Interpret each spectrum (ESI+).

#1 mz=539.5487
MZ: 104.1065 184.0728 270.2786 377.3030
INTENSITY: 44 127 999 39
annotation: [C5H14NO+] - [C17H36NO+] -
Annotation: Ion formula probably C34H71N2O2+. (p = 0.73). RT = 1513 s

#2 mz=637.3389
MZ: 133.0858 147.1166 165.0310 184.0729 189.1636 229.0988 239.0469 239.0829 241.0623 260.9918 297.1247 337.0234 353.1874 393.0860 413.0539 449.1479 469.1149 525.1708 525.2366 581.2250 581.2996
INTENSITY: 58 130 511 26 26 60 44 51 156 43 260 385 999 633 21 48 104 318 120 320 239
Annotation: Low-mass fragments fit 147.1166 C11H15+, 133.0858 C6H13O3+. RT = 1637 s

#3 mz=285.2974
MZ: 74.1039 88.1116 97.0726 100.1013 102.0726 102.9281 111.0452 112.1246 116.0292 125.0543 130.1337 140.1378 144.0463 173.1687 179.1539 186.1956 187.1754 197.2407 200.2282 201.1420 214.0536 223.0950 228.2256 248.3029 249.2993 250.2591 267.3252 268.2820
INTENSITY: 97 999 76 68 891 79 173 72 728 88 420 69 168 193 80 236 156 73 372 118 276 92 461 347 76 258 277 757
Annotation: Unknown. RT = 1703 s

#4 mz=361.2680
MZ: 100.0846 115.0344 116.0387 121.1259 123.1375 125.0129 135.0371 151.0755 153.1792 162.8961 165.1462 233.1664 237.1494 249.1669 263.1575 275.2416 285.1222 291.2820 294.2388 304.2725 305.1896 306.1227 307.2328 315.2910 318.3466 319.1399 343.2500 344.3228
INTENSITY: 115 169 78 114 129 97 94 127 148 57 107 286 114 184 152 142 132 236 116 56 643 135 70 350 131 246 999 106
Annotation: Low-mass fragments fit 151.0755 C9H11O2+. RT = 1725 s

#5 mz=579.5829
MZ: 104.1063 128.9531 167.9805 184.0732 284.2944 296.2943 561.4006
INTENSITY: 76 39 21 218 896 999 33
annotation: [C5H14NO+] - - - [C18H38NO+] [C19H38NO+] -
Annotation: C37H75N2O2+; most likely C37H74N2O2 as [M+H]+. No structure assigned. (p = 0.79). RT = 1779 s.
Candidates for C37H74N2O2 [M+H]+, with the chance of each: N-[(octadecanoylamino)methyl]octadecanamide, CCCCCCCCCCCCCCCCCC(=O)NCNC(=O)CCCCCCCCCCCCCCCCC, p=0.49; CC(C)CCCCCCCCCCCCCCC(=O)NCNC(=O)CCCCCCCCCCCCCCC(C)C, p=0.07; other, p=0.44

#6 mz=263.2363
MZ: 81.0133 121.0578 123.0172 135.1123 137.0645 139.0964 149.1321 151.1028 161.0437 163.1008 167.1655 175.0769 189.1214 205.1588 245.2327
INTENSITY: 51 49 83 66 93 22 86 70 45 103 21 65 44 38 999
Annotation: Ion formula C18H31O+; adduct and structure open. Another ion of the same compound would help confirm this. Much of the strong signal is not assigned to this ion. RT = 1843 s

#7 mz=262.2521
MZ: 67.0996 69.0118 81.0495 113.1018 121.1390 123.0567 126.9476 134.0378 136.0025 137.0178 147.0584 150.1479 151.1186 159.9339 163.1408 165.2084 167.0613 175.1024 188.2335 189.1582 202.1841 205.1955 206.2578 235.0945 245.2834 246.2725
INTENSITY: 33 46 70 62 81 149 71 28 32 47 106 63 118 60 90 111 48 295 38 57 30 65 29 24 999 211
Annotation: Ion formula probably C18H32N+. Another ion of the same compound would help confirm this. Much of the strong signal is not assigned to this ion. RT = 1845 s

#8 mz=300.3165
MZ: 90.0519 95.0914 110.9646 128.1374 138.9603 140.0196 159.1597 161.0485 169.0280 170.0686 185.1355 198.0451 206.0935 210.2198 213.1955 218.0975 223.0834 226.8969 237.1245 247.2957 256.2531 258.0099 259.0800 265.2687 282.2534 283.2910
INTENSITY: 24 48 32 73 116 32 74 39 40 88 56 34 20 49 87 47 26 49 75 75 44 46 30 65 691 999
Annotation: Neutral losses: NH3 to 283.2910. RT = 1858 s

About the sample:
Sample origin: Homo sapiens
Mass spectrometer: LTQ Orbitrap Velos
Preparation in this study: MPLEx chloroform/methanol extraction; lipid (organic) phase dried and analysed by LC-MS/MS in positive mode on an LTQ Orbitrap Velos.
Time: 3 hours
Material: Calu-3 2B4 cells
Treatment: mock infection
Method: lipidomics, positive mode
Title: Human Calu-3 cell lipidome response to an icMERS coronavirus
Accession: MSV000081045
